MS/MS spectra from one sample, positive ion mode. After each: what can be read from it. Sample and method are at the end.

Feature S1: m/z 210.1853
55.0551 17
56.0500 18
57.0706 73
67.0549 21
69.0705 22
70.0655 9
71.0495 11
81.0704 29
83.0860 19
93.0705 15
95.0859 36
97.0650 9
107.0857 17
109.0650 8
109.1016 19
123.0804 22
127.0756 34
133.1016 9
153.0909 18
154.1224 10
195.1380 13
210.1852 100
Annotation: Tentative composition C13H24NO+. (p = 0.81). Elutes at 384 s.
Possible structures for C13H23NO [M+H]+ (probability): SW-B, CCCCC(C)C=C(C)C=C(C)C(N)=O: 7% | 3-amino-1-(2,6,6-trimethylcyclohex-3-en-1-yl)butan-1-one, CC(N)CC(=O)C1C(C)C=CCC1(C)C: 6% | Labienoxime, C=CC(C)=CCC(C)(C)C(=NO)C(C)C: 4% | other: 83%
Fragment ions: 55.0551 = C4H7+ | 56.0500 = C3H6N+ | 57.0706 = C4H9+ | 67.0549 = C5H7+ | 69.0705 = C5H9+ | 70.0655 = C4H8N+ | 71.0495 = C4H7O+ | 81.0704 = C6H9+ | 83.0860 = C6H11+ | 93.0705 = C7H9+ | 95.0859 = C7H11+ | 97.0650 = C6H9O+ | 107.0857 = C8H11+ | 109.0650 = C7H9O+ | 109.1016 = C8H13+ | 123.0804 = C8H11O+ loss of C5H13N | 133.1016 = C10H13+ loss of C3H11NO | 154.1224 = C9H16NO+ loss of C4H8 | 210.1852 = precursor

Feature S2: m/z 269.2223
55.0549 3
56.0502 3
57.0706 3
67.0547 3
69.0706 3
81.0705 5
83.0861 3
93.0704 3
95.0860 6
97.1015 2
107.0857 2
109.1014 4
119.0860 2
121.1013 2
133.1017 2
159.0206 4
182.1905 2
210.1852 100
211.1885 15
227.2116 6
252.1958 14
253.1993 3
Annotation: Tentative composition C15H29N2O2+. (p = 0.82). Elutes at 384 s.
Fragment ions: 81.0705 = C6H9+ | 95.0860 = C7H11+ | 210.1852 = C13H24NO+ loss of C2H5NO | 227.2116 = C13H27N2O+ loss of C2H2O | 252.1958 = C15H26NO2+ loss of NH3

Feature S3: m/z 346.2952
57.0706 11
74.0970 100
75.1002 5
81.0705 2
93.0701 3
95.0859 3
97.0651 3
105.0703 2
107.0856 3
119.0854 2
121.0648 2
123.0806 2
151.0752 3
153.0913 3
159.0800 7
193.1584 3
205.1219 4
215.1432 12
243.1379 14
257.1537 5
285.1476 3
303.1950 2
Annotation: Tentative composition C19H40NO4+. (p = 0.57). Elutes at 387 s.
Fragment ions: 57.0706 = C4H9+ | 74.0970 = C4H12N+

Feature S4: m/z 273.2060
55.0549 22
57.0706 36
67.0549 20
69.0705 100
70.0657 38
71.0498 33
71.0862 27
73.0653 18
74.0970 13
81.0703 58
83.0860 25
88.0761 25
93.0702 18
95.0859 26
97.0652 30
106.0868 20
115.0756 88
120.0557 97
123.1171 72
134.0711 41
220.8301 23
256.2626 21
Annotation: Small ions: 123.1171 C9H15+, 120.0557 C6H6N3+, 115.0756 C6H11O2+, 97.0652 C6H9O+, 95.0859 C7H11+, 83.0860 C6H11+, 81.0703 C6H9+, 74.0970 C4H12N+, 73.0653 C4H9O+, 71.0862 C5H11+, 71.0498 C4H7O+, 70.0657 C4H8N+, 69.0705 C5H9+, 67.0549 C5H7+, 55.0549 C4H7+. Elutes at 389 s.

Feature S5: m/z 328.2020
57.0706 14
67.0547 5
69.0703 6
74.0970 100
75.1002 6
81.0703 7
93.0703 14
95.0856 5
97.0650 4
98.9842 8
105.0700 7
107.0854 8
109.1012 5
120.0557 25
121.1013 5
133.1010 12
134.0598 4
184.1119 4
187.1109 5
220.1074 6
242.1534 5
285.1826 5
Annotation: Candidate ion formulas, none certain: C19H26N3O2+ 0.59. If right, neutral C19H25N3O2, [M+H]+. Under C19H26N3O2+: fragments: 134.0598 C8H8NO+, 133.1010 C10H13+, 121.1013 C9H13+, 120.0557 C6H6N3+, 109.1012 C8H13+, 107.0854 C8H11+, 105.0700 C8H9+, 97.0650 C6H9O+, 95.0856 C7H11+, 93.0703 C7H9+, 81.0703 C6H9+, 74.0970 C4H12N+, 69.0703 C5H9+, 67.0547 C5H7+, 57.0706 C4H9+. Elutes at 391 s.

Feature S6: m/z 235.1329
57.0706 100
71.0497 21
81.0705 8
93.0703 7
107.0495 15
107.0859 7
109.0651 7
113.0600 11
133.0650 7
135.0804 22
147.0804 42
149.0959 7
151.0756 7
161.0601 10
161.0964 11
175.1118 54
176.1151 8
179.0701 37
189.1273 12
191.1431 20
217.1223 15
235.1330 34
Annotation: Ion C14H19O3+, likely [M+H]+ of C14H18O3; structure open. (p = 0.83). Elutes at 393 s.
Fragment ions: 57.0706 = C4H9+ | 71.0497 = C4H7O+ | 81.0705 = C6H9+ | 93.0703 = C7H9+ | 107.0495 = C7H7O+ | 107.0859 = C8H11+ | 109.0651 = C7H9O+ | 113.0600 = C6H9O2+ | 133.0650 = C9H9O+ | 135.0804 = C9H11O+ | 147.0804 = C10H11O+ loss of C4H8O2 | 149.0959 = C10H13O+ loss of C4H6O2 | 151.0756 = C9H11O2+ loss of C5H8O | 161.0601 = C10H9O2+ loss of C4H10O | 161.0964 = C11H13O+ loss of C3H6O2 | 175.1118 = C12H15O+ loss of C2H4O2 | 179.0701 = C10H11O3+ loss of C4H8 | 189.1273 = C13H17O+ loss of CH2O2 | 191.1431 = C13H19O+ loss of CO2 | 217.1223 = C14H17O2+ loss of H2O | 235.1330 = precursor

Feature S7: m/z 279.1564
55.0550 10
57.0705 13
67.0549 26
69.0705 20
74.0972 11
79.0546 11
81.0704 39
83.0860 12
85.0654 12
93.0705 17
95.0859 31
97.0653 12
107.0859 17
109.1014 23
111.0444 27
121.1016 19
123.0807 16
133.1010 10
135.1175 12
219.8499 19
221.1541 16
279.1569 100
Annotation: Tentative composition C14H24NaO4+. (p = 0.59). Elutes at 395 s.
Fragment ions: 55.0550 = C4H7+ | 57.0705 = C4H9+ | 67.0549 = C5H7+ | 69.0705 = C5H9+ | 79.0546 = C6H7+ | 81.0704 = C6H9+ | 83.0860 = C6H11+ | 85.0654 = C5H9O+ | 93.0705 = C7H9+ | 95.0859 = C7H11+ | 97.0653 = C6H9O+ | 107.0859 = C8H11+ | 109.1014 = C8H13+ | 111.0444 = C6H7O2+ | 121.1016 = C9H13+ | 123.0807 = C8H11O+ | 133.1010 = C10H13+ | 135.1175 = C10H15+ | 221.1541 = C14H21O2+ loss of H3NaO2 | 279.1569 = precursor

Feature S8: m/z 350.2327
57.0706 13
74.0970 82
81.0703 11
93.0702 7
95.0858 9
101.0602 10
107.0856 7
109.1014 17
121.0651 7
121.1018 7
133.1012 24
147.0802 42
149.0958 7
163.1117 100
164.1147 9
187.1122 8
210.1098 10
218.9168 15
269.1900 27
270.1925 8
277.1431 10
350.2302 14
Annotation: Tentative composition C20H32NO4+. (p = 0.81). Elutes at 400 s.
Fragment ions: 57.0706 = C4H9+ | 81.0703 = C6H9+ | 93.0702 = C7H9+ | 95.0858 = C7H11+ | 101.0602 = C5H9O2+ | 107.0856 = C8H11+ | 109.1014 = C8H13+ | 121.0651 = C8H9O+ | 121.1018 = C9H13+ | 133.1012 = C10H13+ | 147.0802 = C10H11O+ | 149.0958 = C10H13O+ | 163.1117 = C11H15O+ | 187.1122 = C13H15O+ | 269.1900 = C19H25O+ loss of CH7NO3 | 350.2302 = precursor

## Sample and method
Source given for the study: environmental samples
MS platform: Q Exactive HF
Preparation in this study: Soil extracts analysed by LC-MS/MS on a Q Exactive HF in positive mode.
This injection: setting: forest; method: positive mode LC-MS/MS, Q Exactive HF; material: forest soil
Data set: Tuebingen Forest Soil Meta-Metabolome
